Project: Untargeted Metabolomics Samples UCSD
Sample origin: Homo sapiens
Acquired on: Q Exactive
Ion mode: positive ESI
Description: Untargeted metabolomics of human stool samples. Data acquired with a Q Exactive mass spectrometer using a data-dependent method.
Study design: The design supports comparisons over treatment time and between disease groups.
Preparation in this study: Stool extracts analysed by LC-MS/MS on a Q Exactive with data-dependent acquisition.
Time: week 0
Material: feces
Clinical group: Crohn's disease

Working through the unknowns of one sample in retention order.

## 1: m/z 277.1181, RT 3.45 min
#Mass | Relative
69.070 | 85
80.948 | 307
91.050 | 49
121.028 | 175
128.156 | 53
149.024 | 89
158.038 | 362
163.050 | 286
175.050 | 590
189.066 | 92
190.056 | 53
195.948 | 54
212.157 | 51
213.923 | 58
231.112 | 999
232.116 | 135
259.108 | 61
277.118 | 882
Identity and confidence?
Mass differences fit CH2O2 to 231.112. Likely formula C14H16N2O4 ([M+H]+, ion C14H17N2O4+).
Structure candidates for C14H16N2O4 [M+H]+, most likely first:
  10% CC(C)CC(C(=O)O)n1c(=O)[nH]c2ccccc2c1=O
  90% other

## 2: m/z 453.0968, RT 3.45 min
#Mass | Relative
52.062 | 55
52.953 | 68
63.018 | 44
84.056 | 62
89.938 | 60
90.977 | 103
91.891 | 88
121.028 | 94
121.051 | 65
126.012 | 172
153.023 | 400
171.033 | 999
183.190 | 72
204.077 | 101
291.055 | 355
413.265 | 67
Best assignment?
By mass alone: 121.051 C5H5N4+, 84.056 C3H6N3+. Candidate ion formulas, none certain: C20H17N6O5S+, score 0.12.

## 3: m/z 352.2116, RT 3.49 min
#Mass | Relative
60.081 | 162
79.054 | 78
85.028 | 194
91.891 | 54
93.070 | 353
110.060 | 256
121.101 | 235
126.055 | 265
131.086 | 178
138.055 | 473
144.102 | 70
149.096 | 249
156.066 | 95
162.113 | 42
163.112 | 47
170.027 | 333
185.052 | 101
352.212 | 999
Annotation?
Ion formula probably C19H30NO5+.

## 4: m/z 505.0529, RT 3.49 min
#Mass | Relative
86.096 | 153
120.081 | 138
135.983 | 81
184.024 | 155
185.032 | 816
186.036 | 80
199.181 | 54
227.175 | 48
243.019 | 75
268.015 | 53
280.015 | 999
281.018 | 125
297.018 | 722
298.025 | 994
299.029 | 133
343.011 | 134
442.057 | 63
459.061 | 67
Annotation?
By mass alone: 120.081 C8H10N+, 86.096 C5H12N+. Possible markers: 86.096 (leucine or isoleucine immonium).

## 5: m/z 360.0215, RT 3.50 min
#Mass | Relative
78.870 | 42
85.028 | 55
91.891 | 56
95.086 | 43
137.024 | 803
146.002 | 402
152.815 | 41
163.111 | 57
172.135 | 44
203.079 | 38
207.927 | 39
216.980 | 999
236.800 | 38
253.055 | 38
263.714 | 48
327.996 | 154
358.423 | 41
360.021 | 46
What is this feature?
Mass differences fit CH4O to 327.996. By mass alone: 85.028 C4H5O2+.

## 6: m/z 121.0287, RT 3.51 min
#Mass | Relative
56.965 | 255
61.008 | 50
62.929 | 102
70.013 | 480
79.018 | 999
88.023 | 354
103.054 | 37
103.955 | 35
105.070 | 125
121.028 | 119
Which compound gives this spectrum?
Mass differences fit C2H2O to 79.018. Ion formula probably C7H5O2+. May be an in-source fragment. Much of the strong signal is not assigned to this ion.

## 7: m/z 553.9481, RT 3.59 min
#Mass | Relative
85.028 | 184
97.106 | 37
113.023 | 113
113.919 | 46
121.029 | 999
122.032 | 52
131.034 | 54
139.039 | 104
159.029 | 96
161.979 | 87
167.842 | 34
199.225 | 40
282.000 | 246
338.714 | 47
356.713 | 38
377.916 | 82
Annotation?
By mass alone: 159.029 C6H7O5+, 139.039 C7H7O3+, 131.034 C5H7O4+, 113.023 C5H5O3+, 85.028 C4H5O2+.

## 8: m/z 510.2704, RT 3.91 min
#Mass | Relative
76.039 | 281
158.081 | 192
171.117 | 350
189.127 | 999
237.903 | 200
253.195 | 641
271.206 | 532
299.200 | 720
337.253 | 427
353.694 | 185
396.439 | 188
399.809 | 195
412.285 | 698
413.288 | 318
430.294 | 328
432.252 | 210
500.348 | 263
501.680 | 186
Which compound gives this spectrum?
By mass alone: 171.117 C13H15+, 158.081 C7H12NO3+, 76.039 C2H6NO2+. Candidate ion formulas, none certain: C26H40NO9+, score 0.15.
